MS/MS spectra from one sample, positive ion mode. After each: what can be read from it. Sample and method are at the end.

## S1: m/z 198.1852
57.070:16 74.097:218[C4H12N+] 74.938:68 85.028:27 86.060:180[C4H8NO+] 91.054:585[C7H7+] 99.044:98 100.076:68[C5H10NO+] 105.930:15 113.963:36 115.964:714 116.962:20 131.974:15 133.975:258 149.118:16 158.154:110[C9H20NO+] 181.101:21 198.185:999[C12H24NO+ (precursor)]
Which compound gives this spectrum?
Best ion formula, uncertain: C12H24NO+. A better scan would help confirm this. RT = 2.4 min

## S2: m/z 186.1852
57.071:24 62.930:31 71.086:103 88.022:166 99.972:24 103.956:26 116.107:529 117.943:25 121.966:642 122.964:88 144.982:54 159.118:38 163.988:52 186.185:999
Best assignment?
Likely formula C11H23NO ([M+H]+, ion C11H24NO+). RT = 2.4 min

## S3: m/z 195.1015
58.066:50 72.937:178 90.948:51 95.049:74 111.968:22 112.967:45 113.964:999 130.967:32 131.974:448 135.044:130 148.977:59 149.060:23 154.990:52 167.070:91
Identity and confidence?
Best ion formula, uncertain: C11H15O3+. Some main peaks are unassigned, so the spectrum may be mixed. RT = 2.5 min

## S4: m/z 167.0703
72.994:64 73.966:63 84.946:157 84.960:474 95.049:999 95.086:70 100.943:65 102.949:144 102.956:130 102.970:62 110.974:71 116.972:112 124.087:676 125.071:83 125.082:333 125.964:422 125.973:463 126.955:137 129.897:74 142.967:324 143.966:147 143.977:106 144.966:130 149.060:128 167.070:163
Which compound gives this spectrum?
Composition C9H11O3+; not identified further. May be an in-source fragment. Some main peaks are unassigned, so the spectrum may be mixed. RT = 2.5 min

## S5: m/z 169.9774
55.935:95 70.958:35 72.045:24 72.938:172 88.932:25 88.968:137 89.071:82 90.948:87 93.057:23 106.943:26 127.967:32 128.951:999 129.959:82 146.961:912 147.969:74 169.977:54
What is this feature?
Likely inorganic or metal-containing ion. RT = 2.5 min

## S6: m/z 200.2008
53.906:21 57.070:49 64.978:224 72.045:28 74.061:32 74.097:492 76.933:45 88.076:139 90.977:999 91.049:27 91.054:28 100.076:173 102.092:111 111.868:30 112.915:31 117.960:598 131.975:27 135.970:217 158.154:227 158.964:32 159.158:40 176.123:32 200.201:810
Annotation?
Likely formula C12H25NO ([M+H]+, ion C12H26NO+). RT = 2.5 min

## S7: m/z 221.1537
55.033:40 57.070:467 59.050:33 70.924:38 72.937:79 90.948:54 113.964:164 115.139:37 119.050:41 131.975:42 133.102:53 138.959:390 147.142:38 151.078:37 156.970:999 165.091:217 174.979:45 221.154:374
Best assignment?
Composition C14H21O2+; not identified further. A better scan would help confirm this. Some main peaks are unassigned, so the spectrum may be mixed. RT = 2.5 min

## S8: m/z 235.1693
57.070:179[C4H9+] 59.033:12 70.020:11 89.116:14 123.045:20[C7H7O2+] 178.858:14 179.107:190[C11H15O2+] 213.013:16 235.169:999[C15H23O2+ (precursor)]
Best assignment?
Tentatively 3,5-Ditert-butyl-4-hydroxybenzaldehyde, CC(C)(C)c1cc(C=O)cc(C(C)(C)C)c1O (C15H22O2, [M+H]+). RT = 2.5 min.
Chance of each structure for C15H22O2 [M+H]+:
3,5-Ditert-butyl-4-hydroxybenzaldehyde, CC(C)(C)c1cc(C=O)cc(C(C)(C)C)c1O, p=54%
3,5-Di-tert-butylsalicylaldehyde, CC(C)(C)c1cc(C=O)c(O)c(C(C)(C)C)c1, p=6%
something else, p=40%

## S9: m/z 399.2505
55.055:89[C4H7+] 57.070:696[C4H9+] 83.086:374[C6H11+] 98.984:97[H4O4P+] 101.096:499[C6H13O+] 195.971:93 199.073:999[C6H16O5P+] 201.790:55 299.162:388[C12H28O6P+] 322.345:62
Identity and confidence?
Tentatively Tri(butoxyethyl)phosphate, CCCCOCCOP(=O)(OCCOCCCC)OCCOCCCC (C18H39O7P, [M+H]+). Likely class: Organic phosphoric acids and derivatives. RT = 2.6 min.
Chance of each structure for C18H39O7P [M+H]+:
Tri(butoxyethyl)phosphate, CCCCOCCOP(=O)(OCCOCCCC)OCCOCCCC, p=55%
something else, p=45%

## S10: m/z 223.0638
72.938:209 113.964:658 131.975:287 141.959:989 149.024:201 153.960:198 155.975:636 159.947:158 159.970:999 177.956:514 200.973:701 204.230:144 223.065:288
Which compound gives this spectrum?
Likely inorganic or metal-containing ion. RT = 2.6 min

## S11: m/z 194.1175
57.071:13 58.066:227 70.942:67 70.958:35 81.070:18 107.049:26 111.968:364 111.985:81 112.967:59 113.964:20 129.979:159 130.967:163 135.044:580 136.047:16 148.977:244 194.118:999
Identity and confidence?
Likely formula C11H16NO2 ([M]+, ion C11H16NO2+). RT = 2.6 min

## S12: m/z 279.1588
50.029:56 52.028:38 55.994:39 57.035:36 57.070:118[C4H9+] 64.978:999 69.070:61[C5H9+] 70.992:44 90.977:237 93.070:48[C7H9+] 95.049:299[C6H7O+] 95.086:58[C7H11+] 97.065:46[C6H9O+] 99.044:54[C5H7O2+] 109.101:60[C8H13+] 149.024:967[C8H5O3+] 219.057:66 219.174:109 221.190:78
What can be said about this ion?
Composition C16H23O4+; not identified further. Likely class: Benzene and substituted derivatives. RT = 2.6 min

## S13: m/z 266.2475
53.940:21 73.927:21 95.086:40[C7H11+] 126.092:157[C7H12NO+] 181.158:29 184.889:106 266.248:999[C17H32NO+ (precursor)]
Annotation?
Composition C17H32NO+; not identified further. A better scan would help confirm this. RT = 2.6 min

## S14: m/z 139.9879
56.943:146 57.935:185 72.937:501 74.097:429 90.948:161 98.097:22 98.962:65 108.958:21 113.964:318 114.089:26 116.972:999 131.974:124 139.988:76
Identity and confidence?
Likely inorganic or metal-containing ion. RT = 2.6 min

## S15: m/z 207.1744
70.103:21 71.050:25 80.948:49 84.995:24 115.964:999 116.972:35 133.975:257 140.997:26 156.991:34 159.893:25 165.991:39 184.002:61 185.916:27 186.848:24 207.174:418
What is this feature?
Best ion formula, uncertain: C14H23O+. The call may need more than this one scan. Some main peaks are unassigned, so the spectrum may be mixed. RT = 2.6 min

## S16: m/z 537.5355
60.961:43 89.060:46 186.995:46 281.296:292[C18H37N2+] 282.279:999[C18H36NO+] 283.281:67 299.306:212[C18H39N2O+] 454.984:47
Best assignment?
[M+H]+ of C34H68N2O2; a weak lead is N-[2-(hexadecanoylamino)ethyl]hexadecanamide, CCCCCCCCCCCCCCCC(=O)NCCNC(=O)CCCCCCCCCCCCCCC or something close to it. Likely class: Fatty Acyls. RT = 2.6 min.
Chance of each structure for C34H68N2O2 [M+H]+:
N-[2-(hexadecanoylamino)ethyl]hexadecanamide, CCCCCCCCCCCCCCCC(=O)NCCNC(=O)CCCCCCCCCCCCCCC, p=39%
something else, p=61%

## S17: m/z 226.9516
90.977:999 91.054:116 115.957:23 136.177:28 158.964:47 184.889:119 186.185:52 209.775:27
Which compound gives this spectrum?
Likely inorganic or metal-containing ion. RT = 2.7 min

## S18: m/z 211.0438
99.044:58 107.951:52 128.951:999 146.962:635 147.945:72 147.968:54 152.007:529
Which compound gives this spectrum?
Likely inorganic or metal-containing ion. RT = 2.7 min

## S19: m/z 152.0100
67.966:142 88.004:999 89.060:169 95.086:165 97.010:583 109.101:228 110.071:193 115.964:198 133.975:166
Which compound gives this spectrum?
Formula: undetermined. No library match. RT = 2.7 min

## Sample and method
Instrument: Q Exactive
Run type: blank
Title: ONR Primary - Rat - fecal
